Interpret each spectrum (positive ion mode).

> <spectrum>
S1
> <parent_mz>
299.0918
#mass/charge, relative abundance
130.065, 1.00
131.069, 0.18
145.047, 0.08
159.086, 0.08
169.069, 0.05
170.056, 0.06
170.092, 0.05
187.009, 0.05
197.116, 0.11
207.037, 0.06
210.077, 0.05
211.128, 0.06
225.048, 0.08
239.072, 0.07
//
Fragments with one fitting formula: 170.092 C7H12N3O2+, 130.065 C9H8N+. Commonly read as 130.065 (indole methylene), though other structures fit. Formula: undetermined. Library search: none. Retention 3.8 min.

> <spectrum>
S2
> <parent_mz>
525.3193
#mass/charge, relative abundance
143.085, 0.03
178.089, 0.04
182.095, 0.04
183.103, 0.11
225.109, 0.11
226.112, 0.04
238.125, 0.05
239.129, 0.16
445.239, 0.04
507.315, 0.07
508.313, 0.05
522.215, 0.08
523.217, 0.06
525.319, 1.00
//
Composition C30H46NaO6+; not identified further. This ion alone may not settle the call. Retention 5.0 min.

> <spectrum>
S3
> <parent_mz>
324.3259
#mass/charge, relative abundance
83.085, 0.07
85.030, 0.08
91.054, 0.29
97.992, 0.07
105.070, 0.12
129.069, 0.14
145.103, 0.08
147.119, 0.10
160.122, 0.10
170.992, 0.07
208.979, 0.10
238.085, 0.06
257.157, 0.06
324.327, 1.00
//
Best ion formula, uncertain: C21H42NO+. Retention 6.5 min.

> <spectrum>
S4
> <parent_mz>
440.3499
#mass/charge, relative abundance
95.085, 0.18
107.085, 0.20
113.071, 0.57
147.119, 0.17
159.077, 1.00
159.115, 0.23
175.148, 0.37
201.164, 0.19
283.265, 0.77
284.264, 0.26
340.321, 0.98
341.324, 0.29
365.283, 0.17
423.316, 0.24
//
Likely formula C24H45N3O4 ([M+H]+, ion C24H46N3O4+). Likely class: Carboxylic acids and derivatives. A better scan would help confirm this. Retention 7.0 min.
Fragment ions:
340.321 C21H42NO2+
175.148 C13H19+
159.077 C6H11N2O3+
113.071 C5H9N2O+
107.085 C8H11+
95.085 C7H11+

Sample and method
Sample origin: Mus musculus
Mass spectrometer: impact
Study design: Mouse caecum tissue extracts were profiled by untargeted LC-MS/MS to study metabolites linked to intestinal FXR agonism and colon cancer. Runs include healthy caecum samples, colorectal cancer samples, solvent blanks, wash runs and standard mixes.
Material: caecum tissue
Method: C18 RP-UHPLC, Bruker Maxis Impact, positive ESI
Health: healthy
Extract: methanol-water (1:1)
Title: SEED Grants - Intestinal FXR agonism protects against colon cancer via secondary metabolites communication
